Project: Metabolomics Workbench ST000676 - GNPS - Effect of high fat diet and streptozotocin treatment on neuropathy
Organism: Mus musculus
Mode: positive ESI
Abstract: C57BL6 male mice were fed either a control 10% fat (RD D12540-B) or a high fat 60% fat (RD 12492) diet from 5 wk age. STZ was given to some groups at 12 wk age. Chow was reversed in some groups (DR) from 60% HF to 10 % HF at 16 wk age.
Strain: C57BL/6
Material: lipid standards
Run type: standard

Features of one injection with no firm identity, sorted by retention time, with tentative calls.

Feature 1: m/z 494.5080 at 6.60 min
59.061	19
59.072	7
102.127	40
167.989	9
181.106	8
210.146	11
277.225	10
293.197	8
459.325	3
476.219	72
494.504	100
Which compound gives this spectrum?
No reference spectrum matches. No formula scored well. By mass alone: 102.127 C6H16N+, 59.061 C2H7N2+.

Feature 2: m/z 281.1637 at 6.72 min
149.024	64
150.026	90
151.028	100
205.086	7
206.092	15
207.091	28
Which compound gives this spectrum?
Best ion formula, uncertain: C16H23O4+. What was isolated is the M+2 isotope of that ion.

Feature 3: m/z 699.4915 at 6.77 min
579.536	14 = C35H72NaO4+
601.517	17 = C37H70NaO4+
697.258	1
699.492	100 = C37H73NaO8P+ (precursor)
What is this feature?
Likely formula C37H73O8P ([M+Na]+, ion C37H73NaO8P+). Likely class: Glycerophospholipids. This scan alone may not settle the call. Confidence 0.74.

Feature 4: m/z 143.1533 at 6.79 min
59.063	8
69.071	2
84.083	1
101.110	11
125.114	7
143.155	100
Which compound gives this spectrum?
Best ion formula, uncertain: C8H19N2+.

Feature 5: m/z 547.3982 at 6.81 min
193.005	10
305.135	100 = C17H21O5+
305.160	11
323.151	8 = C17H23O6+
530.374	10
What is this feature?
Likely formula C33H54O6 ([M+H]+, ion C33H55O6+). Likely class: Benzene and substituted derivatives. This scan alone may not settle the call. Confidence 0.92.
Structure candidates for C33H54O6 [M+H]+, most likely first: trioctyl benzene-1,2,4-tricarboxylate, CCCCCCCCOC(=O)c1ccc(C(=O)OCCCCCCCC)c(C(=O)OCCCCCCCC)c1, p=0.17 | Tris(2-ethylhexyl)trimellitate, CCCCC(CC)COC(=O)c1ccc(C(=O)OCC(CC)CCCC)c(C(=O)OCC(CC)CCCC)c1, p=0.11 | tris(6-methylheptyl) benzene-1,2,4-tricarboxylate, CC(C)CCCCCOC(=O)c1ccc(C(=O)OCCCCCC(C)C)c(C(=O)OCCCCCC(C)C)c1, p=0.08 | trioctan-2-yl benzene-1,2,4-tricarboxylate, CCCCCCC(C)OC(=O)c1ccc(C(=O)OC(C)CCCCCC)c(C(=O)OC(C)CCCCCC)c1, p=0.03 | other, p=0.61

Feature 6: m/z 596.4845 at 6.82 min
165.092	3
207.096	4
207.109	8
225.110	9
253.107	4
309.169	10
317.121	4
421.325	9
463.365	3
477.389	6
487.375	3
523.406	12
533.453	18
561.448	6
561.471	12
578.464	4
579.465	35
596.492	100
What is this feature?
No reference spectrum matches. No formula scored well. Losses from the precursor: H2O + NH3 to 561.448.

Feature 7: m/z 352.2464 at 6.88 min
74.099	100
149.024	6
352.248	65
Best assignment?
Composition C20H34NO4+; not identified further. This scan alone may not settle the call.

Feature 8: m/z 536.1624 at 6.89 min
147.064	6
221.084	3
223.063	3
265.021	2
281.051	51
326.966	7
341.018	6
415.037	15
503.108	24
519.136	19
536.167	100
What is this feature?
Reads as siloxane background ion. Confidence 0.95.

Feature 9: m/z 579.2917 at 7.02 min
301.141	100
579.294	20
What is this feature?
Best ion formula, uncertain: C32H44NaO8+. Confidence 0.73.

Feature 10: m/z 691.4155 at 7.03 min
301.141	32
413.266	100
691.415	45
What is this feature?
Best ion formula, uncertain: C40H60NaO8+. This scan alone may not settle the call. Confidence 0.73.

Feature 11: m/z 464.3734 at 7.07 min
74.098	64 = C4H12N+
88.112	4 = C5H14N+
102.126	3 = C6H16N+
301.135	5
341.021	10
343.024	5
382.406	18
417.338	9 = C27H45O3+
423.323	4
431.093	8
447.241	6
447.389	15
464.374	100 = C28H50NO4+ (precursor)
Best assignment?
Best ion formula, uncertain: C28H50NO4+. Likely class: Steroids and steroid derivatives. This scan alone may not settle the call. Confidence 0.73.

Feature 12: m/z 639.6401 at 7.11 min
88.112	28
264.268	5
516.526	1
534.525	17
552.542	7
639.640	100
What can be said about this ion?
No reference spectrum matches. Ranked ion formulas (unconfirmed): C40H83N2O3+, score 0.26. By mass alone: 88.112 C5H14N+.

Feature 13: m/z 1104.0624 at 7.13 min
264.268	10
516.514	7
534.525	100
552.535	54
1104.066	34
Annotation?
Best ion formula, uncertain: C70H139N2O6+. Some main peaks are unassigned, so the spectrum may be mixed.

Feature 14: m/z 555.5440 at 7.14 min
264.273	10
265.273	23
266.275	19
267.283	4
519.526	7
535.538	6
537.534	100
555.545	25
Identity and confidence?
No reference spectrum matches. Ranked ion formulas (unconfirmed): C34H71N2O3+, score 0.86. Top candidate: [M+H]+ of C34H70N2O3. If C34H71N2O3+: peaks explained: 537.534 C34H69N2O2+, 519.526 C34H67N2O+. Losses from the precursor: H2O to 537.534.

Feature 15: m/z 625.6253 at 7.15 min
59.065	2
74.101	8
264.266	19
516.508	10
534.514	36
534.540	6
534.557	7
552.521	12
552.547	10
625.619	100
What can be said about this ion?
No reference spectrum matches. Ranked ion formulas (unconfirmed): C39H81N2O3+, score 0.15. Losses from the precursor: C3H9NO2 to 534.557.

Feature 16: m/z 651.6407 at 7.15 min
264.269	37 = C18H34N+
334.238	16
335.246	13
394.268	5
516.512	12
516.538	4
534.519	100 = C35H68NO2+
534.568	7
552.532	52 = C35H70NO3+
651.634	22 = C41H83N2O3+ (precursor)
What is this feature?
Likely the lipid Cer 41:2;O2 (C41H79NO3, [M+NH4]+). This scan alone may not settle the call. Confidence 0.84.

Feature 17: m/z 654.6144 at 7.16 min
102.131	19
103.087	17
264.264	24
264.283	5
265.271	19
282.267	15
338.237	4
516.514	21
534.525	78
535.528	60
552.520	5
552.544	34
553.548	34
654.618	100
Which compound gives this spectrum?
Reads as inorganic or metal-containing ion. This scan alone may not settle the call. Confidence 0.69.

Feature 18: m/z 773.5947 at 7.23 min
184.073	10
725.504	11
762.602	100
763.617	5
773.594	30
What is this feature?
Best ion formula, uncertain: C45H82NaO8+. Another ion of the same compound would help confirm this. Some main peaks are unassigned, so the spectrum may be mixed.

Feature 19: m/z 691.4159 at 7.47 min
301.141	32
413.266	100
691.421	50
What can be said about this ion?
Best ion formula, uncertain: C40H60NaO8+. This scan alone may not settle the call. Confidence 0.80.

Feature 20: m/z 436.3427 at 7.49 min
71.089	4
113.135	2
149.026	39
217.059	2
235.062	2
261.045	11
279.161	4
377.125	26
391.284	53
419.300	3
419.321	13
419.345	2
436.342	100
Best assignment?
Best ion formula, uncertain: C26H46NO4+. This scan alone may not settle the call.

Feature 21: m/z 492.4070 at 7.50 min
102.128	100
149.024	4 = C8H5O3+
391.283	7 = C24H39O4+
492.403	89 = C30H54NO4+ (precursor)
Best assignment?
Best ion formula, uncertain: C30H54NO4+. Confidence 0.81.

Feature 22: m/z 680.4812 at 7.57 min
439.204	7 = C26H32O4P+
495.266	21 = C30H40O4P+
551.329	30 = C34H48O4P+
607.391	48 = C38H56O4P+
663.453	100 = C42H64O4P+
680.480	15 = C42H67NO4P+ (precursor)
Identity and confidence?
[M+NH4]+ of C42H63O4P; probably Tris(2,4-di-tert-butylphenyl)phosphate, CC(C)(C)c1ccc(OP(=O)(Oc2ccc(C(C)(C)C)cc2C(C)(C)C)Oc2ccc(C(C)(C)C)cc2C(C)(C)C)c(C(C)(C)C)c1 or a near isomer. Likely class: Organic phosphoric acids and derivatives. Confidence 0.75.
Structure candidates for C42H63O4P [M+NH4]+, most likely first: Tris(2,4-di-tert-butylphenyl)phosphate, CC(C)(C)c1ccc(OP(=O)(Oc2ccc(C(C)(C)C)cc2C(C)(C)C)Oc2ccc(C(C)(C)C)cc2C(C)(C)C)c(C(C)(C)C)c1, p=0.39 | other, p=0.61

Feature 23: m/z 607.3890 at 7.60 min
327.072	2
383.136	4 = C22H24O4P+
439.205	13 = C26H32O4P+
495.266	38 = C30H40O4P+
551.329	36 = C34H48O4P+
607.391	100 = C38H56O4P+ (precursor)
Annotation?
Likely formula C38H55O4P ([M+H]+, ion C38H56O4P+). Confidence 0.86.
Structure candidates for C38H55O4P [M+H]+, most likely first: CC(C)(C)c1ccc(OP(=O)(Oc2ccc(C(C)(C)C)cc2C(C)(C)C)Oc2ccc(C(C)(C)C)cc2C(C)(C)C)cc1 (in silico), p=0.16 | (2-tert-butylphenyl) bis(2,4-ditert-butylphenyl) phosphate, CC(C)(C)c1ccc(OP(=O)(Oc2ccccc2C(C)(C)C)Oc2ccc(C(C)(C)C)cc2C(C)(C)C)c(C(C)(C)C)c1, p=0.04 | other, p=0.80

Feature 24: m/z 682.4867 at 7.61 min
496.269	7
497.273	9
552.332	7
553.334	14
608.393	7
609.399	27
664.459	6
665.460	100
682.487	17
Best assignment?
Best ion formula, uncertain: C42H67NO4P+. What was isolated is the M+2 isotope of that ion. Confidence 0.75.

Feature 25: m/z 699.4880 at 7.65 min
495.281	1
579.512	3 = C33H72O5P+
579.539	14
601.510	19 = C37H70NaO4+
601.549	1
699.491	100 = C37H73NaO8P+ (precursor)
Which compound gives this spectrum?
Likely formula C37H73O8P ([M+Na]+, ion C37H73NaO8P+). Likely class: Glycerophospholipids. This scan alone may not settle the call. Confidence 0.82.
